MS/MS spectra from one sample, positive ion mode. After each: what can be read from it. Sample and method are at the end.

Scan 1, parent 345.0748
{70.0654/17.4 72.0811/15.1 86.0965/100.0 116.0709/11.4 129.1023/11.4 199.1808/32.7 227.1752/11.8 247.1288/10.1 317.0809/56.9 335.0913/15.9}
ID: Mass differences fit CO to 317.0809. Small ions: 129.1023 C6H13N2O+, 116.0709 C5H10NO2+, 86.0965 C5H12N+, 72.0811 C4H10N+, 70.0654 C4H8N+. No confident formula. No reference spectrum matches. Retention 103 s.

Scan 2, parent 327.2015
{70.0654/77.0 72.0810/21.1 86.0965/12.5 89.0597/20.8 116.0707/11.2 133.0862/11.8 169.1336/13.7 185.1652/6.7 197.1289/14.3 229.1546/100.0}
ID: Small ions: 169.1336 C9H17N2O+, 133.0862 C6H13O3+, 116.0707 C5H10NO2+, 89.0597 C4H9O2+, 86.0965 C5H12N+, 72.0810 C4H10N+, 70.0654 C4H8N+. No confident formula. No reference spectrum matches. Retention 134 s.

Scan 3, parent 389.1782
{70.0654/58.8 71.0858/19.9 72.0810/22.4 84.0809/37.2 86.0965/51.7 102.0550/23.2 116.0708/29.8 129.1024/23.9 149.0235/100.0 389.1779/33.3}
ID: Small ions: 129.1024 C6H13N2O+, 116.0708 C5H10NO2+, 102.0550 C4H8NO2+, 86.0965 C5H12N+, 84.0809 C5H10N+, 72.0810 C4H10N+, 71.0858 C5H11+, 70.0654 C4H8N+. No confident formula. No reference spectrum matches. Retention 132 s.

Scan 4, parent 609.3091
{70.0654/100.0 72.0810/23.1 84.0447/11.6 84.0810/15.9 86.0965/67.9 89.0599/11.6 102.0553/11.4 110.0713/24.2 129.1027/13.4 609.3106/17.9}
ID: Small ions: 129.1027 C6H13N2O+, 110.0713 C5H8N3+, 102.0553 C4H8NO2+, 89.0599 C4H9O2+, 86.0965 C5H12N+, 84.0810 C5H10N+, 84.0447 C4H6NO+, 72.0810 C4H10N+, 70.0654 C4H8N+. No confident formula. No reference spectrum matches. Retention 162 s.

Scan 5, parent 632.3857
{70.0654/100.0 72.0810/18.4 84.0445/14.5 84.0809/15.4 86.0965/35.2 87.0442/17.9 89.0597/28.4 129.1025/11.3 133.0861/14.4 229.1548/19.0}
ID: Small ions: 133.0861 C6H13O3+, 129.1025 C6H13N2O+, 89.0597 C4H9O2+, 87.0442 C4H7O2+, 86.0965 C5H12N+, 84.0809 C5H10N+, 84.0445 C4H6NO+, 72.0810 C4H10N+, 70.0654 C4H8N+. Ranked ion formulas (unconfirmed): C29H54N5O10+ (score 0.20, explains 100%). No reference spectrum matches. Retention 163 s.

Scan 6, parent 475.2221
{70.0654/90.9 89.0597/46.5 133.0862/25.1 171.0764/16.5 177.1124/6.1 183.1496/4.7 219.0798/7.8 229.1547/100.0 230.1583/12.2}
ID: The ion is C20H35N4O7S+. This scan alone may not settle the call. (p = 0.92). Retention 157 s.
Peak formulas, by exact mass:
- 70.0654 C4H8N+
- 89.0597 C4H9O2+
- 133.0862 C6H13O3+
- 171.0764 C7H11N2O3+
- 177.1124 C8H17O4+
- 183.1496 C10H19N2O+
- 229.1547 C11H21N2O3+

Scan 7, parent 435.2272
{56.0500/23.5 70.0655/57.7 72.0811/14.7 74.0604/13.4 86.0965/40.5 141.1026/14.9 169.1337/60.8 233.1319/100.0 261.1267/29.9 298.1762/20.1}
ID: Likely formula C18H34N4O6S ([M+H]+, ion C18H35N4O6S+). (p = 0.71). Retention 138 s.
Peak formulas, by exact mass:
- 56.0500 C3H6N+
- 70.0655 C4H8N+
- 72.0811 C4H10N+
- 74.0604 C3H8NO+
- 86.0965 C5H12N+
- 141.1026 C7H13N2O+
- 169.1337 C9H17N2O+
- 261.1267 C11H21N2O3S+
- 298.1762 C14H24N3O4+

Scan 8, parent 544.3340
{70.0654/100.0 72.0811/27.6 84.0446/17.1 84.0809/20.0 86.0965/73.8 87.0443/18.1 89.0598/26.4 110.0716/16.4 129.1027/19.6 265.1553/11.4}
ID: Ion formula probably C25H46N5O8+. The call may need more than this one scan. (p = 0.70). Retention 155 s.
Peak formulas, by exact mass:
- 70.0654 C4H8N+
- 72.0811 C4H10N+
- 84.0446 C4H6NO+
- 84.0809 C5H10N+
- 86.0965 C5H12N+
- 87.0443 C4H7O2+
- 89.0598 C4H9O2+
- 110.0716 C5H8N3+
- 129.1027 C6H13N2O+
- 265.1553 C14H21N2O3+

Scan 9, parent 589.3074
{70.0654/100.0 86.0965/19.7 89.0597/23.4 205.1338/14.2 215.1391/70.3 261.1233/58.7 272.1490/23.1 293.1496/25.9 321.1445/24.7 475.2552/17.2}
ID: Small ions: 89.0597 C4H9O2+, 86.0965 C5H12N+, 70.0654 C4H8N+. Ranked ion formulas (unconfirmed): C26H45N4O11+ (score 0.43, explains 100%). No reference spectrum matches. Retention 158 s.

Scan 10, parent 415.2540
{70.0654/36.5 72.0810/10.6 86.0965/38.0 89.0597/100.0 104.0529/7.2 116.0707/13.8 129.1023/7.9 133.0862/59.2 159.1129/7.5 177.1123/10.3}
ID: Ion formula probably C19H35N4O6+. This scan alone may not settle the call. (p = 0.70). Retention 150 s.
Peak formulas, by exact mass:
- 70.0654 C4H8N+
- 72.0810 C4H10N+
- 86.0965 C5H12N+
- 89.0597 C4H9O2+
- 116.0707 C5H10NO2+
- 129.1023 C6H13N2O+
- 133.0862 C6H13O3+
- 159.1129 C7H15N2O2+
- 177.1123 C8H17O4+

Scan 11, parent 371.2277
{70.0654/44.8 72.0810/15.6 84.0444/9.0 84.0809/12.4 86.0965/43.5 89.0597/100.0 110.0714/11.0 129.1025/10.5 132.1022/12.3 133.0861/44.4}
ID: Small ions: 133.0861 C6H13O3+, 132.1022 C6H14NO2+, 129.1025 C6H13N2O+, 110.0714 C5H8N3+, 89.0597 C4H9O2+, 86.0965 C5H12N+, 84.0809 C5H10N+, 84.0444 C4H6NO+, 72.0810 C4H10N+, 70.0654 C4H8N+. No confident formula. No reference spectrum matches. Retention 144 s.

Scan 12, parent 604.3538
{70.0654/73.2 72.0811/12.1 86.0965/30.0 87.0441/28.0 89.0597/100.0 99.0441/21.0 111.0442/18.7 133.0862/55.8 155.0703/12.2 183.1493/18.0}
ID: Ion formula probably C26H54NO14+. (p = 0.81). Retention 159 s.
Peak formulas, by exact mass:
- 87.0441 C4H7O2+
- 89.0597 C4H9O2+
- 99.0441 C5H7O2+
- 111.0442 C6H7O2+
- 133.0862 C6H13O3+
- 155.0703 C8H11O3+

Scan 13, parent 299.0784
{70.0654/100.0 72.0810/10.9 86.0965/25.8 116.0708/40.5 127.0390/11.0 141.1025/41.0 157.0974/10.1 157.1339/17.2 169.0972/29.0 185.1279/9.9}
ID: Small ions: 169.0972 C8H13N2O2+, 157.0974 C7H13N2O2+, 141.1025 C7H13N2O+, 127.0390 C6H7O3+, 116.0708 C5H10NO2+, 86.0965 C5H12N+, 72.0810 C4H10N+, 70.0654 C4H8N+. No confident formula. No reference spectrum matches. Retention 99 s.

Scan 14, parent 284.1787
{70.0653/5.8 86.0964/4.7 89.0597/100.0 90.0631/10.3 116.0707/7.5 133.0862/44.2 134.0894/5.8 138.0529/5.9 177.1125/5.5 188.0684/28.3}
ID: Ion formula probably C12H27O7+. The selected precursor is its M+1 isotope peak. (p = 0.57). Retention 112 s.

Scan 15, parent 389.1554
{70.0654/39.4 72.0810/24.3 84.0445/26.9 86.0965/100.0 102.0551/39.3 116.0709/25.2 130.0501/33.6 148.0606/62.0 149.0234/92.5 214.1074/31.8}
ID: Likely formula C16H24N2O9 ([M+H]+, ion C16H25N2O9+). Class: Carboxylic acids and derivatives. (p = 0.75). Retention 162 s.
Peak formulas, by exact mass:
- 70.0654 C4H8N+
- 72.0810 C4H10N+
- 84.0445 C4H6NO+
- 86.0965 C5H12N+
- 102.0551 C4H8NO2+
- 116.0709 C5H10NO2+
- 130.0501 C5H8NO3+
- 148.0606 C5H10NO4+
- 149.0234 C8H5O3+
- 214.1074 C10H16NO4+

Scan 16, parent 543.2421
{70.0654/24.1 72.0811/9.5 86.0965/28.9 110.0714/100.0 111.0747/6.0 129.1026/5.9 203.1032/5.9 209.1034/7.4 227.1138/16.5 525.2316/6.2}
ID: Ion formula probably C25H36N4NaO8+. This ion alone may not settle the call. (p = 0.62). Retention 138 s.
Peak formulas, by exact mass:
- 70.0654 C4H8N+
- 72.0811 C4H10N+
- 86.0965 C5H12N+
- 110.0714 C5H8N3+
- 129.1026 C6H13N2O+
- 203.1032 C8H15N2O4+
- 209.1034 C9H13N4O2+
- 227.1138 C9H15N4O3+
- 525.2316 C25H34N4NaO7+

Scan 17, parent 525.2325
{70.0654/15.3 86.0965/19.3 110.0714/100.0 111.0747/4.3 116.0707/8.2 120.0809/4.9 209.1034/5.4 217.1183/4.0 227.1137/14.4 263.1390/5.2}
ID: Ion formula probably C22H33N6O9+. (p = 0.83). Retention 135 s.
Peak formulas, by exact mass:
- 70.0654 C4H8N+
- 86.0965 C5H12N+
- 110.0714 C5H8N3+
- 116.0707 C5H10NO2+
- 120.0809 C8H10N+
- 209.1034 C9H13N4O2+
- 217.1183 C9H17N2O4+
- 227.1137 C9H15N4O3+
- 263.1390 C14H19N2O3+

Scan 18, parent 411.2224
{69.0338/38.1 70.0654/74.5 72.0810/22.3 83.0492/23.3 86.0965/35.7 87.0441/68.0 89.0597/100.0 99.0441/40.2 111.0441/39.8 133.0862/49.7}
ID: Small ions: 133.0862 C6H13O3+, 111.0441 C6H7O2+, 99.0441 C5H7O2+, 89.0597 C4H9O2+, 87.0441 C4H7O2+, 86.0965 C5H12N+, 83.0492 C5H7O+, 72.0810 C4H10N+, 70.0654 C4H8N+, 69.0338 C4H5O+. No confident formula. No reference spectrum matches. Retention 141 s.

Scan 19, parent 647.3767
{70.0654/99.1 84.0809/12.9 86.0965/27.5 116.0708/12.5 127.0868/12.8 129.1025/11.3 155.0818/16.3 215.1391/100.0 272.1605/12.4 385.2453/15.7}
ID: Ion formula probably C32H51N6O8+. (p = 0.51). Retention 141 s.
Peak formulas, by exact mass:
- 70.0654 C4H8N+
- 84.0809 C5H10N+
- 86.0965 C5H12N+
- 116.0708 C5H10NO2+
- 127.0868 C6H11N2O+
- 129.1025 C6H13N2O+
- 155.0818 C7H11N2O2+
- 215.1391 C10H19N2O3+
- 272.1605 C12H22N3O4+
- 385.2453 C18H33N4O5+

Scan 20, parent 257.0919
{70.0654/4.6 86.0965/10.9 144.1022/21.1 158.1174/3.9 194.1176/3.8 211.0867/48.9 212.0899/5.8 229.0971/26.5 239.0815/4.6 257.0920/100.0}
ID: Likely formula C14H12N2O3 ([M+H]+, ion C14H13N2O3+). (p = 0.90). Retention 158 s.
Peak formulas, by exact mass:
- 70.0654 C4H8N+
- 211.0867 C13H11N2O+
- 229.0971 C13H13N2O2+
- 239.0815 C14H11N2O2+
- 257.0920 precursor
Ranked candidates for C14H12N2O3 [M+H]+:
- dichotomine A, CC(O)c1nc(C(=O)O)cc2c1[nH]c1ccccc12, p=26%
- not listed, p=74%

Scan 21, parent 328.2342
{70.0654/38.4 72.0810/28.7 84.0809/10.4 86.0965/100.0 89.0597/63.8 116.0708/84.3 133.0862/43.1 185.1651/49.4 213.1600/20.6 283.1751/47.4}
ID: Small ions: 116.0708 C5H10NO2+, 89.0597 C4H9O2+, 86.0965 C5H12N+, 84.0809 C5H10N+, 72.0810 C4H10N+, 70.0654 C4H8N+. No confident formula. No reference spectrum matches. Retention 112 s.

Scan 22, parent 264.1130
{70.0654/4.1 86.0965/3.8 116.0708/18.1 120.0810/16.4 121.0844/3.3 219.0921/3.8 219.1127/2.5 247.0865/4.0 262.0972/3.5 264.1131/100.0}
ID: Mass differences fit NH3 to 247.0865, CH3NO to 219.0921. Small ions: 120.0810 C8H10N+, 116.0708 C5H10NO2+, 86.0965 C5H12N+, 70.0654 C4H8N+. No confident formula. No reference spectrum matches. Retention 148 s.

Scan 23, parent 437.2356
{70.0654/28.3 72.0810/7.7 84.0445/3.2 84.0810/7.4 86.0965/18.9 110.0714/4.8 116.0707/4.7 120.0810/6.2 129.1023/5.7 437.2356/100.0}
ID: Small ions: 129.1023 C6H13N2O+, 120.0810 C8H10N+, 116.0707 C5H10NO2+, 110.0714 C5H8N3+, 86.0965 C5H12N+, 84.0810 C5H10N+, 84.0445 C4H6NO+, 72.0810 C4H10N+, 70.0654 C4H8N+. Ranked ion formulas (unconfirmed): C16H33N6O8+ (score 0.19, explains 94%). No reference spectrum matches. Retention 149 s.

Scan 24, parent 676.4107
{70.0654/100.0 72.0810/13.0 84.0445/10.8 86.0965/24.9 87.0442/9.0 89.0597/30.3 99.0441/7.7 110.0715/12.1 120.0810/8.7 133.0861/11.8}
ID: Ion formula probably C30H62NO15+. The call may need more than this one scan. (p = 0.68). Retention 167 s.
Peak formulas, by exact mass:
- 87.0442 C4H7O2+
- 89.0597 C4H9O2+
- 99.0441 C5H7O2+
- 133.0861 C6H13O3+

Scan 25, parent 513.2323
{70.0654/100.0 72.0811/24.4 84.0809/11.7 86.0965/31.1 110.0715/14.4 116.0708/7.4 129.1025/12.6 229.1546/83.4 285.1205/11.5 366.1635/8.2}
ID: Likely formula C24H34N4O7 ([M+Na]+, ion C24H34N4NaO7+). This ion alone may not settle the call. (p = 0.85). Retention 158 s.
Peak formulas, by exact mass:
- 70.0654 C4H8N+
- 72.0811 C4H10N+
- 84.0809 C5H10N+
- 86.0965 C5H12N+
- 110.0715 C5H8N3+
- 116.0708 C5H10NO2+
- 129.1025 C6H13N2O+
- 229.1546 C11H21N2O3+
- 366.1635 C15H25N3NaO6+

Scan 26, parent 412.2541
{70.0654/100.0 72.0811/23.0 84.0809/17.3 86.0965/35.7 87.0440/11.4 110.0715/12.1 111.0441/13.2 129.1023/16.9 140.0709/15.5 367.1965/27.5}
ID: Ion formula probably C19H34N5O5+. This ion alone may not settle the call. (p = 0.52). Retention 131 s.
Peak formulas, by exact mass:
- 70.0654 C4H8N+
- 72.0811 C4H10N+
- 84.0809 C5H10N+
- 86.0965 C5H12N+
- 87.0440 C4H7O2+
- 110.0715 C5H8N3+
- 111.0441 C6H7O2+
- 129.1023 C6H13N2O+
- 140.0709 C7H10NO2+
- 367.1965 C17H27N4O5+

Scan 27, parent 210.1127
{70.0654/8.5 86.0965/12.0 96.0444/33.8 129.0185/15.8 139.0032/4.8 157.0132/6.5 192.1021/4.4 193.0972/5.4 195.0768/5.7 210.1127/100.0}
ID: Ion formula probably C11H16NO3+. (p = 0.70). Retention 95 s.
Peak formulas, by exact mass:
- 70.0654 C4H8N+
- 86.0965 C5H12N+
- 96.0444 C5H6NO+
- 192.1021 C11H14NO2+
- 210.1127 precursor

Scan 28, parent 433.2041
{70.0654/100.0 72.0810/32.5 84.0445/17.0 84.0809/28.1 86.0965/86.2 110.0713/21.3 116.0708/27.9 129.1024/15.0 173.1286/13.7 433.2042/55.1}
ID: Small ions: 173.1286 C8H17N2O2+, 129.1024 C6H13N2O+, 116.0708 C5H10NO2+, 110.0713 C5H8N3+, 86.0965 C5H12N+, 84.0809 C5H10N+, 84.0445 C4H6NO+, 72.0810 C4H10N+, 70.0654 C4H8N+. Ranked ion formulas (unconfirmed): C16H29N6O8+ (score 0.32, explains 94%). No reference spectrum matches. Retention 142 s.

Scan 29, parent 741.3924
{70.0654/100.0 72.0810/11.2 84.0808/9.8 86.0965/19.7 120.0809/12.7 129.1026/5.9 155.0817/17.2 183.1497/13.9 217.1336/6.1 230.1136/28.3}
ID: Ion formula probably C36H53N8O9+. (p = 0.79). Retention 166 s.
Peak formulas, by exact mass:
- 70.0654 C4H8N+
- 72.0810 C4H10N+
- 84.0808 C5H10N+
- 86.0965 C5H12N+
- 120.0809 C8H10N+
- 129.1026 C6H13N2O+
- 155.0817 C7H11N2O2+
- 183.1497 C10H19N2O+
- 217.1336 C13H17N2O+
- 230.1136 C9H16N3O4+

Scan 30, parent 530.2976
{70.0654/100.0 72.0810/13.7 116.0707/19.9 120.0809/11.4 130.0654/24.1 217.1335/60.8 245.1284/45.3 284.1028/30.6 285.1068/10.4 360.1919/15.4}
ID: Likely formula C27H39N5O6 ([M+H]+, ion C27H40N5O6+). (p = 0.86). Retention 165 s.
Peak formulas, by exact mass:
- 70.0654 C4H8N+
- 72.0810 C4H10N+
- 116.0707 C5H10NO2+
- 120.0809 C8H10N+
- 130.0654 C9H8N+
- 217.1335 C13H17N2O+
- 245.1284 C14H17N2O2+
- 284.1028 C15H14N3O3+
- 360.1919 C19H26N3O4+
Ranked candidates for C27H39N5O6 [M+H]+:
- CC(NC(=O)C(N)C(C)C)C(=O)N1CCCC1C(=O)NC(Cc1ccccc1)C(=O)N1CCCC1C(=O)O, p=30%
- not listed, p=70%

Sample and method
Organism: Lactobacillus gasseri
Acquired on: Q Exactive
Preparation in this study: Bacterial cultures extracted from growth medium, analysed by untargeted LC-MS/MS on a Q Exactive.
Sample: treatment: no bile acids (control); material: bacterial culture; time: 72 h; strain: G000014425 | Lactobacillus gasseri MV-22
Dataset: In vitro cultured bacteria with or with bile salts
